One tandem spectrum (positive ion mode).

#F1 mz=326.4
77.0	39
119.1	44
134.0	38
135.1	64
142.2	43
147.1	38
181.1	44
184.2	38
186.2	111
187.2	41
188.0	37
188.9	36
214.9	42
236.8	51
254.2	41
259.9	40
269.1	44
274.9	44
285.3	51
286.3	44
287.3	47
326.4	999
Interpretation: [M]+ of C22H48N; a weak lead is Didecyl-dimethylammonium, CCCCCCCCCC[N+](C)(C)CCCCCCCCCC or something close to it. Elutes at 403 s.

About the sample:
Species: Cyanobacteria
Instrument: maXis
Study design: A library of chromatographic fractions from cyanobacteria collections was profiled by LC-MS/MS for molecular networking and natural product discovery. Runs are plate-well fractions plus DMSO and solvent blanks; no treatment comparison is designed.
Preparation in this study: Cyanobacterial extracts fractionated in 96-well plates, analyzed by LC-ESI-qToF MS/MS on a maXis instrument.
Run details: method: LC-ESI-qToF MS/MS, maXis
Data set: Cyanobacteria
